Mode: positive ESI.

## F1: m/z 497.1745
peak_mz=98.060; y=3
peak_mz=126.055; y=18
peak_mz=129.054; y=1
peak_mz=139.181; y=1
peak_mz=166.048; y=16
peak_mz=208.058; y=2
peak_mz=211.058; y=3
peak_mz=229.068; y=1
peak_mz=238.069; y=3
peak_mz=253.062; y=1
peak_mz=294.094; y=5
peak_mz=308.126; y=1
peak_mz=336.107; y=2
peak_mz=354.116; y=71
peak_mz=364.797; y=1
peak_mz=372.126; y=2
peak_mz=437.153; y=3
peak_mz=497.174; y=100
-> C20H30N2NaO11+; most likely C20H30N2O11 as [M+Na]+. No structure assigned. It comes off at 2.2 min.
Peak assignments: 497.174 C20H30N2NaO11+ (precursor) | 437.153 C18H26N2NaO9+ | 354.116 C14H21NNaO8+ | 294.094 C12H17NNaO6+ | 238.069 C9H13NNaO5+ | 166.048 C6H9NNaO3+ | 126.055 C6H8NO2+ | 98.060 C5H8NO+

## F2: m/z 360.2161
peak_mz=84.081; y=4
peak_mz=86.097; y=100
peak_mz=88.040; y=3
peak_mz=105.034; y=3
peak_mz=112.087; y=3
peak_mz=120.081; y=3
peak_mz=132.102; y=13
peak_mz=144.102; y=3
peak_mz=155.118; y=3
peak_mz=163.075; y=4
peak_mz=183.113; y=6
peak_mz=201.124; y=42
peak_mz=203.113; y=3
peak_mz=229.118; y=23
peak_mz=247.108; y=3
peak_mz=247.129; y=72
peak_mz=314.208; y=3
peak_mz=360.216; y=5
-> C16H30N3O6+; most likely C16H29N3O6 as [M+H]+. No structure assigned. It comes off at 2.0 min.
Peak assignments: 360.216 C16H30N3O6+ (precursor) | 247.129 C10H19N2O5+ | 229.118 C10H17N2O4+ | 201.124 C9H17N2O3+ | 183.113 C9H15N2O2+ | 132.102 C6H14NO2+ | 86.097 C5H12N+ | 84.081 C5H10N+
Possible structures for C16H29N3O6 [M+H]+ (probability): Leu-Asp-Leu, CC(C)CC(N)C(=O)NC(CC(=O)O)C(=O)NC(CC(C)C)C(=O)O: 5% | Leu-Asp-Ile, CCC(C)C(NC(=O)C(CC(=O)O)NC(=O)C(N)CC(C)C)C(=O)O: 4% | Ile-Asp-Leu, CCC(C)C(N)C(=O)NC(CC(=O)O)C(=O)NC(CC(C)C)C(=O)O: 3% | not listed: 88%

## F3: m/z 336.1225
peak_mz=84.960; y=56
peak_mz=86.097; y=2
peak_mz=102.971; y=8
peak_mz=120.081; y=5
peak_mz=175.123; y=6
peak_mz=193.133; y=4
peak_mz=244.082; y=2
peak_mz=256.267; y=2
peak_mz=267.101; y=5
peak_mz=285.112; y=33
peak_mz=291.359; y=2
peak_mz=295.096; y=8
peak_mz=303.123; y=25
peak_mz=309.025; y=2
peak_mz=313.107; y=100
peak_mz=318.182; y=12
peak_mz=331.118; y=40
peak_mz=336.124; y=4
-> Likely calcium adduct ion: CaC14H22N3O4+. It comes off at 2.2 min.

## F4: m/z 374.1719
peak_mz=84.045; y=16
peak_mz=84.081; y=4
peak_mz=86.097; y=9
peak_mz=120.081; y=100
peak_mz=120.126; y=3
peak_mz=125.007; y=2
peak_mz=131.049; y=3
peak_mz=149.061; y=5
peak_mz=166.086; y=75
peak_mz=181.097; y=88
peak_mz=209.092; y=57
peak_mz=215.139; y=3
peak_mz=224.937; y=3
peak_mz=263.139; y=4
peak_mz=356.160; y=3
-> C19H24N3O5+; most likely C19H23N3O5 as [M+H]+. No structure assigned. It comes off at 2.4 min.
Peak assignments: 263.139 C14H19N2O3+ | 209.092 C10H13N2O3+ | 181.097 C9H13N2O2+ | 166.086 C9H12NO2+ | 120.081 C8H10N+ | 86.097 C5H12N+ | 84.081 C5H10N+ | 84.045 C4H6NO+
Possible structures for C19H23N3O5 [M+H]+ (probability): O=C1CCC(C(=O)N2CCCC2C(=O)NC(Cc2ccccc2)C(=O)O)N1 (in silico): 12% | O=C1CCC(C(=O)NC(Cc2ccccc2)C(=O)N2CCCC2C(=O)O)N1: 5% | not listed: 83%

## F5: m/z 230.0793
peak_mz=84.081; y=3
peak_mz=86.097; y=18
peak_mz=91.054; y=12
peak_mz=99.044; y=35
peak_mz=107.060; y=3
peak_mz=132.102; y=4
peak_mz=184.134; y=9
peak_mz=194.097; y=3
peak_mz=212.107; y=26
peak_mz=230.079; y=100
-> Composition C11H13NNaO3+; not identified further. A better scan would help confirm this. It comes off at 2.3 min.

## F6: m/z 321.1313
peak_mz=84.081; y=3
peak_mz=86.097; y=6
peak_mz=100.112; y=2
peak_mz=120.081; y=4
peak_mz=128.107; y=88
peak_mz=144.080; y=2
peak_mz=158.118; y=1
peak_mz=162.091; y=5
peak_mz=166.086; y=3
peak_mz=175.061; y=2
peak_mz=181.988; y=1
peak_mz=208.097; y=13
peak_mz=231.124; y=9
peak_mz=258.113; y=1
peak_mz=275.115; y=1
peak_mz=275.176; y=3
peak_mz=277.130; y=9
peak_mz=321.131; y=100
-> Composition C15H22NaO6+; not identified further. Another ion of the same compound would help confirm this. Some main peaks are unassigned, so the spectrum may be mixed. It comes off at 2.5 min.

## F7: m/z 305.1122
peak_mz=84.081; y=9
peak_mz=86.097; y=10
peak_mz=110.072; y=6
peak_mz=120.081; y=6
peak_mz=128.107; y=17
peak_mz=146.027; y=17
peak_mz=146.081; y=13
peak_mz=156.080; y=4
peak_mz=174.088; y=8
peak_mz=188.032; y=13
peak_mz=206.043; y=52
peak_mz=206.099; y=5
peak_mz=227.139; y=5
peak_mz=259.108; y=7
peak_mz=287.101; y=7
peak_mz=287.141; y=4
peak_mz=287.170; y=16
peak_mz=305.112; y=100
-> C13H18N2NaO5+; most likely C13H18N2O5 as [M+Na]+. No structure assigned. Likely class: Carboxylic acids and derivatives. A better scan would help confirm this. It comes off at 2.1 min.
Peak assignments: 305.112 C13H18N2NaO5+ (precursor) | 287.101 C13H16N2NaO4+ | 206.043 C8H9NNaO4+ | 188.032 C8H7NNaO3+ | 156.080 C11H10N+ | 146.081 C6H12NO3+ | 128.107 C7H14NO+ | 120.081 C8H10N+ | 86.097 C5H12N+ | 84.081 C5H10N+
Possible structures for C13H18N2O5 [M+Na]+ (probability): Cc1cc(O)cc(=O)n1CC(=O)NC(C(=O)O)C(C)C: 14% | not listed: 86%

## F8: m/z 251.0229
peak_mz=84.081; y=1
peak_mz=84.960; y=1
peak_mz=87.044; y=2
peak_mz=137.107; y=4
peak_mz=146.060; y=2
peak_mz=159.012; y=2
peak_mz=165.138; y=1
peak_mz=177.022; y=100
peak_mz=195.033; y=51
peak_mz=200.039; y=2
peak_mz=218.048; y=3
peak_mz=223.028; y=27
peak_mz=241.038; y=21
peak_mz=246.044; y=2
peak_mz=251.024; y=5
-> Likely calcium adduct ion: CaC10H11O5+. It comes off at 2.2 min.

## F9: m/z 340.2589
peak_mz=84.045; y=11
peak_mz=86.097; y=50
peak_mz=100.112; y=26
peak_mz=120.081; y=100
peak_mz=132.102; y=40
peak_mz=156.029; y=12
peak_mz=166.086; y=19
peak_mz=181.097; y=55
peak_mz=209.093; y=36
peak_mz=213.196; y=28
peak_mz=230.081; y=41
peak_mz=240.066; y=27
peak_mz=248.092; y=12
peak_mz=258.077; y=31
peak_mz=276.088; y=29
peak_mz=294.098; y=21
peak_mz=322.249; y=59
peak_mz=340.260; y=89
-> Ion formula probably C18H34N3O3+. A better scan would help confirm this. It comes off at 2.1 min.
Peak assignments: 340.260 C18H34N3O3+ (precursor) | 322.249 C18H32N3O2+ | 213.196 C12H25N2O+ | 181.097 C9H13N2O2+ | 166.086 C9H12NO2+ | 132.102 C6H14NO2+ | 120.081 C8H10N+ | 100.112 C6H14N+ | 86.097 C5H12N+ | 84.045 C4H6NO+
Possible structures for C18H33N3O3 [M+H]+ (probability): O=C1CCCCCNC(=O)CCCCCNC(=O)CCCCCN1: 46% | not listed: 54%

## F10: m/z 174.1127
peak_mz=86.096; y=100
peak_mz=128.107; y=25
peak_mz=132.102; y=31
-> [M+H]+ of C8H15NO3; a weak lead is N-acetyl-l-leucine, CC(=O)NC(CC(C)C)C(=O)O or something close to it. Likely class: Carboxylic acids and derivatives. It comes off at 2.0 min.
Peak assignments: 132.102 C6H14NO2+ | 128.107 C7H14NO+ | 86.096 C5H12N+
Possible structures for C8H15NO3 [M+H]+ (probability): N-acetyl-l-leucine, CC(=O)NC(CC(C)C)C(=O)O: 63% | N-Acetyl-allo-isoleucine, CCC(C)C(NC(C)=O)C(=O)O: 6% | N-acetyl-d-norleucine, CCCCC(NC(C)=O)C(=O)O: 6% | not listed: 25%

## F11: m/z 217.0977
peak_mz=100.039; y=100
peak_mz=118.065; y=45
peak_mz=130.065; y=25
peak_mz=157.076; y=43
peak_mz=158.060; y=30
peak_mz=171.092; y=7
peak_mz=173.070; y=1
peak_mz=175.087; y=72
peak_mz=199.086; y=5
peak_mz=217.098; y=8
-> [M+H]+ of C12H12N2O2, probably N-Acetyl-beta-oxotryptamine, CC(=O)NCC(=O)c1c[nH]c2ccccc12. Likely class: Indoles and derivatives. It comes off at 2.4 min.
Peak assignments: 217.098 C12H13N2O2+ (precursor) | 199.086 C12H11N2O+ | 175.087 C10H11N2O+ | 171.092 C11H11N2+ | 158.060 C10H8NO+ (*CC(=O)c1c[nH]c2ccccc12) | 157.076 C10H9N2+ | 130.065 C9H8N+ indolylmethyl (quinolinium) | 118.065 C8H8N+ (*c1c[nH]c2ccccc12) | 100.039 C4H6NO2+ (*C(=O)CNC(C)=O)
Possible structures for C12H12N2O2 [M+H]+ (probability): N-Acetyl-beta-oxotryptamine, CC(=O)NCC(=O)c1c[nH]c2ccccc12: 71% | N-[(1S)-1-(1H-indol-3-yl)-2-oxoethyl]acetamide, CC(=O)NC(C=O)c1c[nH]c2ccccc12: 4% | not listed: 25%

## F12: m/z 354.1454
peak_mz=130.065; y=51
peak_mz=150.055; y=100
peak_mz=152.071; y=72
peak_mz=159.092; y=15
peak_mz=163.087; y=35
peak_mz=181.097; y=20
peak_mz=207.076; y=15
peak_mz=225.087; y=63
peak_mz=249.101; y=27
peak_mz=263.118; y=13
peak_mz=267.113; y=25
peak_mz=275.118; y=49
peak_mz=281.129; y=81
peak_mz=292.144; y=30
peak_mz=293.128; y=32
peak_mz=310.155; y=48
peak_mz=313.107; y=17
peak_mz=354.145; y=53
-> C19H20N3O4+; most likely C19H19N3O4 as [M+H]+. No structure assigned. It comes off at 2.2 min.
Peak assignments: 354.145 C19H20N3O4+ (precursor) | 313.107 C16H15N3O4+• | 310.155 C18H20N3O2+ | 293.128 C18H17N2O2+ | 292.144 C18H18N3O+ | 281.129 C17H17N2O2+ | 275.118 C18H15N2O+ | 267.113 C16H15N2O2+ | 263.118 C17H15N2O+ | 249.101 C16H13N2O+ | 225.087 C10H13N2O4+ | 207.076 C10H11N2O3+ | 181.097 C9H13N2O2+ | 163.087 C9H11N2O+ | 159.092 C10H11N2+ | 152.071 C8H10NO2+ | 150.055 C8H8NO2+ | 130.065 C9H8N+
Possible structures for C19H19N3O4 [M+H]+ (probability): Cc1ncc(CO)c(C2NC(C(=O)O)Cc3c2[nH]c2ccccc32)c1O: 46% | Cc1ncc(CO)c(C=NC(Cc2c[nH]c3ccccc23)C(=O)O)c1O: 9% | O=C(O)C1=CC(=CC=NC(Cc2c[nH]c3ccccc23)C(=O)O)CCN1: 3% | not listed: 42%

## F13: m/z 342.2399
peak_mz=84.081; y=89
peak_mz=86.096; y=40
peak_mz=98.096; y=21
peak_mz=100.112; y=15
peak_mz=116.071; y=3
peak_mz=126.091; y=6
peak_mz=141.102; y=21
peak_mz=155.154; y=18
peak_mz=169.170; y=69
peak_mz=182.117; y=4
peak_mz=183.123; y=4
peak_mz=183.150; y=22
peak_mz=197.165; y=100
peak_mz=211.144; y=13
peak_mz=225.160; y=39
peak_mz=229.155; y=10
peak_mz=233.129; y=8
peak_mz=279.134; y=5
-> Likely diprotin A, CCC(C)C(N)C(=O)N1CCCC1C(=O)NC(C(=O)O)C(C)CC or a close isomer (C17H31N3O4, [M+H]+). A better scan would help confirm this. It comes off at 2.5 min.
Peak assignments: 229.155 C11H21N2O3+ | 225.160 C12H21N2O2+ | 211.144 C11H19N2O2+ | 197.165 C11H21N2O+ | 183.150 C10H19N2O+ | 169.170 C10H21N2+ | 155.154 C9H19N2+ | 141.102 C7H13N2O+ | 126.091 C7H12NO+ | 100.112 C6H14N+ | 98.096 C6H12N+ | 86.096 C5H12N+ | 84.081 C5H10N+
Possible structures for C17H31N3O4 [M+H]+ (probability): diprotin A, CCC(C)C(N)C(=O)N1CCCC1C(=O)NC(C(=O)O)C(C)CC: 14% | Leu-Pro-Ile, CCC(C)C(NC(=O)C1CCCN1C(=O)C(N)CC(C)C)C(=O)O: 5% | Ile-Pro-Leu, CCC(C)C(N)C(=O)N1CCCC1C(=O)NC(CC(C)C)C(=O)O: 4% | Leu-Pro-Leu, CC(C)CC(N)C(=O)N1CCCC1C(=O)NC(CC(C)C)C(=O)O: 4% | not listed: 73%

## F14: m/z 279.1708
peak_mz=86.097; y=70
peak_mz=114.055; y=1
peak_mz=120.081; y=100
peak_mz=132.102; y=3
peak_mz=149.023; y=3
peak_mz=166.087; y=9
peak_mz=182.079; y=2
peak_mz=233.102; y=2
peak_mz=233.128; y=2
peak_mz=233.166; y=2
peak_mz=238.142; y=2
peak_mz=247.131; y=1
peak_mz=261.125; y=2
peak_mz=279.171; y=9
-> [M+H]+ of C15H22N2O3; a weak lead is H-Phe-Leu-OH, CC(C)CC(NC(=O)C(N)Cc1ccccc1)C(=O)O or something close to it. Likely class: Carboxylic acids and derivatives. It comes off at 2.3 min.
Peak assignments: 279.171 C15H23N2O3+ (precursor) | 166.087 C9H12NO2+ | 120.081 C8H10N+ | 86.097 C5H12N+

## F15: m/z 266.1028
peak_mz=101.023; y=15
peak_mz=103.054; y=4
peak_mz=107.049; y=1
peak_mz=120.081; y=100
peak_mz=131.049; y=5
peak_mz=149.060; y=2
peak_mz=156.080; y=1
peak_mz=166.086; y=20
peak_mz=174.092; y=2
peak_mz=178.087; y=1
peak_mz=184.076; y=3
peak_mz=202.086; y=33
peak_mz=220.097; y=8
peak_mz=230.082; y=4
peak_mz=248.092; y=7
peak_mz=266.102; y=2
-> [M+H]+ of C13H15NO5, probably N-succinyl-phenylalanine, O=C(O)CCC(=O)NC(Cc1ccccc1)C(=O)O. Likely class: Carboxylic acids and derivatives. It comes off at 2.3 min.
Peak assignments: 266.102 C13H16NO5+ (precursor) | 248.092 C13H14NO4+ | 230.082 C13H12NO3+ | 220.097 C12H14NO3+ | 202.086 C12H12NO2+ | 166.086 C9H12NO2+ (*NC(Cc1ccccc1)C(=O)O) | 131.049 C9H7O+ | 120.081 C8H10N+ phenylalanine immonium | 103.054 C8H7+ | 101.023 C4H5O3+ (*C(=O)CCC(=O)O)
Possible structures for C13H15NO5 [M+H]+ (probability): N-succinyl-phenylalanine, O=C(O)CCC(=O)NC(Cc1ccccc1)C(=O)O: 74% | not listed: 26%

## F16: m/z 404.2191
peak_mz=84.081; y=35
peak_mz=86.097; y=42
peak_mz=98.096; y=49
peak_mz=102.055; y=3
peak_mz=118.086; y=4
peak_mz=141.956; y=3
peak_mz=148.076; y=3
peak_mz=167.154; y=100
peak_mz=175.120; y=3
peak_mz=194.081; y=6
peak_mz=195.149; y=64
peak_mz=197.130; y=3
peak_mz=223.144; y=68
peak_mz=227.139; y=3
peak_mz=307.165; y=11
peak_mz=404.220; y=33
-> Tentative formulas, best first: C21H30N3O5+ 0.60. If right, neutral C21H29N3O5, [M+H]+. Under C21H30N3O5+: peaks explained: 307.165 C16H23N2O4+, 223.144 C12H19N2O2+, 195.149 C11H19N2O+, 194.081 C10H12NO3+, 167.154 C10H19N2+, 98.096 C6H12N+, 86.097 C5H12N+, 84.081 C5H10N+. It comes off at 2.1 min.

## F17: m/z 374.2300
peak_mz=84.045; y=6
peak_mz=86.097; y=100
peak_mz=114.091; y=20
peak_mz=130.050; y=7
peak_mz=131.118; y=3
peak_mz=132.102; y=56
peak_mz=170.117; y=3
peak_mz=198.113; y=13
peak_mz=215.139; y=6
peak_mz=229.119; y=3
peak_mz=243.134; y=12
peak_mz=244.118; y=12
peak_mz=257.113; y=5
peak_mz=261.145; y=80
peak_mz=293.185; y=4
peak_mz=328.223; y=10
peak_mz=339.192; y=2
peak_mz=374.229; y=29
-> C17H32N3O6+; most likely C17H31N3O6 as [M+H]+. No structure assigned. Likely class: Carboxylic acids and derivatives. It comes off at 2.2 min.
Peak assignments: 374.229 C17H32N3O6+ (precursor) | 328.223 C16H30N3O4+ | 293.185 C16H25N2O3+ | 261.145 C11H21N2O5+ | 257.113 C11H17N2O5+ | 244.118 C11H18NO5+ | 243.134 C11H19N2O4+ | 215.139 C10H19N2O3+ | 198.113 C10H16NO3+ | 132.102 C6H14NO2+ | 130.050 C5H8NO3+ | 114.091 C6H12NO+ | 86.097 C5H12N+ | 84.045 C4H6NO+
Possible structures for C17H31N3O6 [M+H]+ (probability): CC(C)CC(N)C(=O)NC(CCC(=O)NC(CC(C)C)C(=O)O)C(=O)O (in silico): 9% | CCC(C)C(N)C(=O)NC(CCC(=O)NC(CC(C)C)C(=O)O)C(=O)O (in silico): 3% | not listed: 88%

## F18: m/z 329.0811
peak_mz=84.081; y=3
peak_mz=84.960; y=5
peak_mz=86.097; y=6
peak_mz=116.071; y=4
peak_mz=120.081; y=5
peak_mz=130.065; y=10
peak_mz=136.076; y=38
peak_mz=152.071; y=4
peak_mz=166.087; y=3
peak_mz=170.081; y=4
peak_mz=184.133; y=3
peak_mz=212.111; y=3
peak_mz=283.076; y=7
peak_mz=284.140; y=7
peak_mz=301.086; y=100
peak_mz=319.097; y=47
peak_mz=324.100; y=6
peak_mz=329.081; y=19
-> Losses from the precursor: CO to 301.086. Small ions: 136.076 C8H10NO+, 130.065 C9H8N+, 120.081 C8H10N+, 86.097 C5H12N+. It comes off at 2.4 min.

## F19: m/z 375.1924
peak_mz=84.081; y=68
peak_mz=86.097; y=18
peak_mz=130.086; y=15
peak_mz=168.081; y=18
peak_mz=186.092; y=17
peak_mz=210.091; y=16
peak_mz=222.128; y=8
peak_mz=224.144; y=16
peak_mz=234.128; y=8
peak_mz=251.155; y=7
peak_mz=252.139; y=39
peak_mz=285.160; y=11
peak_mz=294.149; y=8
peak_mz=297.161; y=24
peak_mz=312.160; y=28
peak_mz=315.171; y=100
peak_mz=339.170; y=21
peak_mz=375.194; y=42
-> C20H27N2O5+; most likely C20H26N2O5 as [M+H]+. No structure assigned. It comes off at 2.3 min.
Peak assignments: 375.194 C20H27N2O5+ (precursor) | 339.170 C20H23N2O3+ | 315.171 C18H23N2O3+ | 312.160 C19H22NO3+ | 297.161 C18H21N2O2+ | 294.149 C19H20NO2+ | 285.160 C17H21N2O2+ | 252.139 C17H18NO+ | 251.155 C17H19N2+ | 234.128 C17H16N+ | 224.144 C16H18N+ | 222.128 C16H16N+ | 210.091 C14H12NO+ | 186.092 C12H12NO+ | 168.081 C12H10N+ | 130.086 C6H12NO2+ | 86.097 C5H12N+ | 84.081 C5H10N+

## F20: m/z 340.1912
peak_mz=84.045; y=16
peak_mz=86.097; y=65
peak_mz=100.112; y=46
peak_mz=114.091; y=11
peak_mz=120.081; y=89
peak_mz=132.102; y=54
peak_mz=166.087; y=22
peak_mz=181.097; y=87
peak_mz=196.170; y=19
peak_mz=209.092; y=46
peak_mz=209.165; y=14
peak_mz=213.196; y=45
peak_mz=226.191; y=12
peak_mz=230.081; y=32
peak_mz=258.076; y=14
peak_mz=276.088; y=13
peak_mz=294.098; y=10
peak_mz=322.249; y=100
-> Ion formula probably C21H26NO3+. It comes off at 2.1 min.

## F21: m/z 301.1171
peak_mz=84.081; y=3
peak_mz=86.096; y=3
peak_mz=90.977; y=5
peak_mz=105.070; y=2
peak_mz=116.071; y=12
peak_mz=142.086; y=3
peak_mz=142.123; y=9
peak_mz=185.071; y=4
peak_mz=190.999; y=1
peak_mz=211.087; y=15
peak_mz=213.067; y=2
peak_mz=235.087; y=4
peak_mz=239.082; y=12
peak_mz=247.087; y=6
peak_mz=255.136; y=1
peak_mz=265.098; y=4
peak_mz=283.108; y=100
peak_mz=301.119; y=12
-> [M+H]+ of C16H16N2O4; best candidate, uncertain: 3,4,5-trihydroxy-1-(9H-pyrido[3,4-b]indol-1-yl)pentan-1-one, O=C(CC(O)C(O)CO)c1nccc2c1[nH]c1ccccc12. Likely class: Harmala alkaloids. It comes off at 2.2 min.
Peak assignments: 301.119 C16H17N2O4+ (precursor) | 283.108 C16H15N2O3+ | 247.087 C16H11N2O+ | 239.082 C14H11N2O2+ | 211.087 C13H11N2O+ | 116.071 C5H10NO2+
Possible structures for C16H16N2O4 [M+H]+ (probability): 3,4,5-trihydroxy-1-(9H-pyrido[3,4-b]indol-1-yl)pentan-1-one, O=C(CC(O)C(O)CO)c1nccc2c1[nH]c1ccccc12: 62% | 3,4,5-trihydroxy-2-(9H-pyrido[3,4-b]indol-1-yl)pentanal, O=CC(c1nccc2c1[nH]c1ccccc12)C(O)C(O)CO: 3% | not listed: 35%

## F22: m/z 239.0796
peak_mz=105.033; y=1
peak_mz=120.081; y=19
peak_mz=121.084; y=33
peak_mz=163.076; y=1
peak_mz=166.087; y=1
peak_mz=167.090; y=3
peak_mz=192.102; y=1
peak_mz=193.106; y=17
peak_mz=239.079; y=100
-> Composition C12H12N2NaO2+; not identified further. Another ion of the same compound would help confirm this. It comes off at 2.4 min.

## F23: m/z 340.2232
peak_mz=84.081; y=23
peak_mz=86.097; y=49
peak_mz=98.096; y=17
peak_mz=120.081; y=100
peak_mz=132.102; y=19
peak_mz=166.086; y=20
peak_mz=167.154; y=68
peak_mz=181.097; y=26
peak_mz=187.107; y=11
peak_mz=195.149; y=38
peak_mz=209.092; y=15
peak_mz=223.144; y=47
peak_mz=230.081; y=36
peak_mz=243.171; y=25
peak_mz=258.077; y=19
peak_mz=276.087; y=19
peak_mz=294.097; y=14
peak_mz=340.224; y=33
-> C17H30N3O4+; most likely C17H29N3O4 as [M+H]+. No structure assigned. It comes off at 2.2 min.
Peak assignments: 340.224 C17H30N3O4+ (precursor) | 243.171 C12H23N2O3+ | 223.144 C12H19N2O2+ | 209.092 C10H13N2O3+ | 195.149 C11H19N2O+ | 187.107 C8H15N2O3+ | 181.097 C9H13N2O2+ | 167.154 C10H19N2+ | 166.086 C9H12NO2+ | 132.102 C6H14NO2+ | 120.081 C8H10N+ | 98.096 C6H12N+ | 86.097 C5H12N+ | 84.081 C5H10N+

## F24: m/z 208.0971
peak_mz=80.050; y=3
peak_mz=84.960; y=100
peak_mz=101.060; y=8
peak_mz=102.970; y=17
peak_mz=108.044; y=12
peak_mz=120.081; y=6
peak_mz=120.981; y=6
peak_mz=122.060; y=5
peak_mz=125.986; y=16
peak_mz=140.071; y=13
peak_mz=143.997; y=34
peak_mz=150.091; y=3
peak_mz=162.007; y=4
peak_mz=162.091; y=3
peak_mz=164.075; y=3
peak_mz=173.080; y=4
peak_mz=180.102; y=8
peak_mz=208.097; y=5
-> Likely calcium adduct ion: CaC5H18N3O3+. It comes off at 2.2 min.

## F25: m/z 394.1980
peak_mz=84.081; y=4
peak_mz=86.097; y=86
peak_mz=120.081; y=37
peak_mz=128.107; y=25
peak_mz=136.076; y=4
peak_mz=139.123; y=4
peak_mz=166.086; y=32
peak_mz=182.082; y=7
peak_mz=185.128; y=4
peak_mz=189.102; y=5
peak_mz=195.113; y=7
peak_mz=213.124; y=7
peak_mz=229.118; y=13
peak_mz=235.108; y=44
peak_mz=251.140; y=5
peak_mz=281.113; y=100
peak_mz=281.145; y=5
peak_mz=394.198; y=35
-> [M+H]+ of C19H27N3O6; a weak lead is Leu-Asp-Phe, CC(C)CC(N)C(=O)NC(CC(=O)O)C(=O)NC(Cc1ccccc1)C(=O)O or something close to it. It comes off at 2.2 min.
Peak assignments: 394.198 C19H28N3O6+ (precursor) | 281.113 C13H17N2O5+ | 251.140 C13H19N2O3+ | 235.108 C12H15N2O3+ | 229.118 C10H17N2O4+ | 213.124 C10H17N2O3+ | 195.113 C10H15N2O2+ | 189.102 C11H13N2O+ | 182.082 C9H12NO3+ | 166.086 C9H12NO2+ | 128.107 C7H14NO+ | 120.081 C8H10N+ | 86.097 C5H12N+

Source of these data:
Organism: Bacillus subtilis
MS platform: Q Exactive
Study: Bacillus-Fungus interaction IV
MassIVE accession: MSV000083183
